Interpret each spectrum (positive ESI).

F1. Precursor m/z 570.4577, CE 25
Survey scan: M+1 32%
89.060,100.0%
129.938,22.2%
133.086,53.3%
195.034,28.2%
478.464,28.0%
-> Ion formula probably C29H64NO9+. Confidence 0.64. Elutes at 1422 s.

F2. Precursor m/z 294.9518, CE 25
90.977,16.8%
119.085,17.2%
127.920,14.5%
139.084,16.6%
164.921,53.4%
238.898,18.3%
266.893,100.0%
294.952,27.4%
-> Likely inorganic or metal-containing ion. A better scan would help confirm this. Confidence 0.78. The spectrum may be mixed. Elutes at 1423 s.

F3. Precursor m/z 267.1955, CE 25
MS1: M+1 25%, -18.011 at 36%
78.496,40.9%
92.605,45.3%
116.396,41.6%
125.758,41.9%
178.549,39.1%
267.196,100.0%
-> Ion formula probably C16H27O3+. A better scan would help confirm this. Much of the strong signal is not assigned to this ion. Elutes at 1423 s.

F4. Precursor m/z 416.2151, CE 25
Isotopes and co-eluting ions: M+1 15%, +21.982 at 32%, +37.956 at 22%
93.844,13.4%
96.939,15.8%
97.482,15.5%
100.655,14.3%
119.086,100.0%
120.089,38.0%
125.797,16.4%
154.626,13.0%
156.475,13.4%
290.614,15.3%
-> Ion formula probably C24H31O6+. The selected precursor is its M+1 isotope peak. Elutes at 1423 s.

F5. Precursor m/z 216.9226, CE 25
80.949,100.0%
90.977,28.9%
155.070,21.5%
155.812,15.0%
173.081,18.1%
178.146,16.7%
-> Reads as salt cluster ion (C2H2O4ClNa4+). Confidence 0.97. The spectrum may be mixed. Elutes at 1423 s.

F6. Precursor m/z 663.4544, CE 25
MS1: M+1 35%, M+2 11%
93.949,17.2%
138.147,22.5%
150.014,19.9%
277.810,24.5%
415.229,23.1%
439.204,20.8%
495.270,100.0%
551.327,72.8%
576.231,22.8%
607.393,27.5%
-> Ion formula C42H64O4P+; adduct and structure open. A better scan would help confirm this. Elutes at 1423 s.

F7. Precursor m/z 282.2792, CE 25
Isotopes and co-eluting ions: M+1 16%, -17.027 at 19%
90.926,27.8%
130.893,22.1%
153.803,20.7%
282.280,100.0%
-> Ion formula C18H36NO+; adduct and structure open. Elutes at 1424 s.

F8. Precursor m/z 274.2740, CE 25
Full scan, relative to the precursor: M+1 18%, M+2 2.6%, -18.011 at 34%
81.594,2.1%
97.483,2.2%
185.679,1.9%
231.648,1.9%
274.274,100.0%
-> Ion formula probably C16H36NO2+. A better scan would help confirm this. Elutes at 1424 s.

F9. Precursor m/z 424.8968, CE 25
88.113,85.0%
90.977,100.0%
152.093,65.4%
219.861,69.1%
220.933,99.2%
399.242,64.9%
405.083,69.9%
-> Likely inorganic or metal-containing ion. A better scan would help confirm this. Confidence 0.78. The spectrum may be mixed. Elutes at 1425 s.

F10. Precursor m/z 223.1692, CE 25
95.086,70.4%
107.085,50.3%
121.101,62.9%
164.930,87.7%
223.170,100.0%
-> Ion formula probably C14H23O2+. Confidence 0.90. The spectrum may be mixed. Elutes at 1425 s.
Ranked candidates for C14H22O2 [M+H]+: COC(=O)C1CC2(C(C)C)C=CC1(C)CC2: 0.21 | C=C1CCC2(CC1)C(C)CCC2C(=O)OC: 0.04 | 5,5,8-trimethyl-10-oxatricyclo[6.2.2.01,6]dodecan-9-one, CC12CCC3(CCCC(C)(C)C3C1)OC2=O: 0.04 | none of these: 0.71

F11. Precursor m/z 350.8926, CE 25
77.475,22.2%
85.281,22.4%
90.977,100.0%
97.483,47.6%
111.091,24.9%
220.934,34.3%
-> Likely inorganic or metal-containing ion. A better scan would help confirm this. Confidence 0.78. Elutes at 1425 s.

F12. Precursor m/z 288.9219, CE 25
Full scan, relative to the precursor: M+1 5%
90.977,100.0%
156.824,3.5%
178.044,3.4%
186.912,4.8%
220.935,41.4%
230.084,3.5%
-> Likely inorganic or metal-containing ion. Confidence 0.80. Elutes at 1426 s.

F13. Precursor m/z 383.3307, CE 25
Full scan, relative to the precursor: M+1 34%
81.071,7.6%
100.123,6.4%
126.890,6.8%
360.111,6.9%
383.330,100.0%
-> Ion formula probably C27H43O+. Elutes at 1426 s.

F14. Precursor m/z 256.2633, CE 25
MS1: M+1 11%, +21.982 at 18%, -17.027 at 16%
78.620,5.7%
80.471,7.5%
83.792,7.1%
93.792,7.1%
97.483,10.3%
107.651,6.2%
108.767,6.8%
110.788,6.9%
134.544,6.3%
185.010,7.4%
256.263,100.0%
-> Ion formula probably C16H34NO+. Another ion of the same compound would help confirm this. Elutes at 1427 s.

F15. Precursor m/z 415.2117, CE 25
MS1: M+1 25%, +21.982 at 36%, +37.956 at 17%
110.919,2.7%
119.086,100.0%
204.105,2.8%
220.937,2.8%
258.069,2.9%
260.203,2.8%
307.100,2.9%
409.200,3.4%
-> Ion formula probably C24H31O6+. Confidence 0.65. Elutes at 1428 s.
Ranked candidates for C24H30O6 [M+H]+: Dimethyldibenzylidene sorbitol, Cc1ccc(C2OC3COC(c4ccc(C)c(C)c4)OC3C(C(O)CO)O2)cc1C: 0.17 | CCc1ccc(C2OC3COC(c4ccc(CC)cc4)OC3C(C(O)CO)O2)cc1: 0.06 | none of these: 0.77

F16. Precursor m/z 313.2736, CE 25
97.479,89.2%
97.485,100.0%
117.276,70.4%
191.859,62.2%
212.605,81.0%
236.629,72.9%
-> Ion formula probably C19H37O3+. A better scan would help confirm this. Much of the strong signal is not assigned to this ion. The spectrum may be mixed. Elutes at 1428 s.

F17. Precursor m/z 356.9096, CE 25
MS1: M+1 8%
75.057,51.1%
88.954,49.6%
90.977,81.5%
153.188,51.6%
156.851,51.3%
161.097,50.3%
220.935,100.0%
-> Likely inorganic or metal-containing ion. Confidence 0.65. Elutes at 1430 s.

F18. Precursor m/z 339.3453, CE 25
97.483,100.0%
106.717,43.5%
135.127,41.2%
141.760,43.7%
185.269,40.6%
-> Ion formula C22H44NO+; adduct and structure open. The selected precursor is its M+1 isotope peak. Elutes at 1430 s.

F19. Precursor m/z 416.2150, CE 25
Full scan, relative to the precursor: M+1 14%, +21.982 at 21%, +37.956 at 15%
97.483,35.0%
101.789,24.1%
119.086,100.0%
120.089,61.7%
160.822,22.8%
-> Ion formula probably C24H31O6+. The selected precursor is its M+1 isotope peak. Elutes at 1431 s.

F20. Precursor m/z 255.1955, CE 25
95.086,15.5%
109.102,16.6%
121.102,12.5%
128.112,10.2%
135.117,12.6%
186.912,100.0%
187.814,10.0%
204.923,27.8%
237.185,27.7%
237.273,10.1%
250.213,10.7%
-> Ion formula C15H27O3+; adduct and structure open. Another ion of the same compound would help confirm this. Much of the strong signal is not assigned to this ion. The spectrum may be mixed. Elutes at 1432 s.

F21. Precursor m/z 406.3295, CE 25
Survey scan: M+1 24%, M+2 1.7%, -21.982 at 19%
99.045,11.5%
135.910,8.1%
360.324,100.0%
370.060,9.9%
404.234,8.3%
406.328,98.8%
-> Fragments with one fitting formula: 99.045 C5H7O2+. Formula candidates: C23H45NNaO3+ (60% of fragment height). Elutes at 1433 s.

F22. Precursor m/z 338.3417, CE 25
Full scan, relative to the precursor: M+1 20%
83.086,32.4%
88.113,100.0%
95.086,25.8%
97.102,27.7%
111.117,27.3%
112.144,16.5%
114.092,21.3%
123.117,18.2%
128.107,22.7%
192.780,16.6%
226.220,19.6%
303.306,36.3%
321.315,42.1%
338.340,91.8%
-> Losses from the precursor: H2O + NH3 to 303.306. Fragments with one fitting formula: 97.102 C7H13+, 88.113 C5H14N+, 83.086 C6H11+. Elutes at 1433 s.

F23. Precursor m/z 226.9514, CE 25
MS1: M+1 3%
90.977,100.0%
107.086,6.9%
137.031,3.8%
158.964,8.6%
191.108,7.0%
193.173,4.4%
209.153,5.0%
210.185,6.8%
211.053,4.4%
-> Reads as salt cluster ion (C3HO4F3Na3+). Confidence 0.97. Elutes at 1433 s.

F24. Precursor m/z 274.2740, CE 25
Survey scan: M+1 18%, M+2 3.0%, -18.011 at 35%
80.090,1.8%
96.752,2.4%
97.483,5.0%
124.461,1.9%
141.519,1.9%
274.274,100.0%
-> Ion formula probably C16H36NO2+. A better scan would help confirm this. Elutes at 1433 s.

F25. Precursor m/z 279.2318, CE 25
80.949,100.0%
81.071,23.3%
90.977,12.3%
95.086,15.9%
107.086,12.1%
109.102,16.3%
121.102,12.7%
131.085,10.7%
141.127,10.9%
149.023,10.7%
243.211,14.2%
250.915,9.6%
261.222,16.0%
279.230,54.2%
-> Fragments with one fitting formula: 109.102 C8H13+, 95.086 C7H11+, 81.071 C6H9+. The spectrum may be mixed. Elutes at 1433 s.

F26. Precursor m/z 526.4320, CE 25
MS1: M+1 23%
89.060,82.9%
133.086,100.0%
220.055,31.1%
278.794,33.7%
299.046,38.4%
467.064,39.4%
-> Ion formula probably C27H60NO8+. A better scan would help confirm this. Confidence 0.77. Elutes at 1433 s.

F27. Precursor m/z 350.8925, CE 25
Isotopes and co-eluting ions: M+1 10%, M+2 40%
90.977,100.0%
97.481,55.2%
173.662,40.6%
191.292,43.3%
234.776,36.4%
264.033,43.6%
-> Likely inorganic or metal-containing ion. A better scan would help confirm this. Confidence 0.78. Elutes at 1433 s.

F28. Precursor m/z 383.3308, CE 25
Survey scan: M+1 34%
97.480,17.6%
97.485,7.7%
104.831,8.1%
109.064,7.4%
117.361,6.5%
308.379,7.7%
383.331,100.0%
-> Ion formula probably C27H43O+. A better scan would help confirm this. Elutes at 1435 s.

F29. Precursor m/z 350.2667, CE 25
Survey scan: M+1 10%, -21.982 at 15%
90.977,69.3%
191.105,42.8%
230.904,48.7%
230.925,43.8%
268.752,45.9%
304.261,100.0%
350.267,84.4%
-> Ion formula probably C19H37NNaO3+. A better scan would help confirm this. Elutes at 1435 s.

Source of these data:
Species: Homo sapiens
MS platform: Thermo Q Exactive Orbitrap
Sample metadata: blank injection
This injection: genotype: control shRNA (shNC); material: renal cancer cells; strain: RCC4; medium: DMEM with 10% fetal bovine serum; extract: methanol-chloroform lipid extraction; method: positive ion mode
Dataset: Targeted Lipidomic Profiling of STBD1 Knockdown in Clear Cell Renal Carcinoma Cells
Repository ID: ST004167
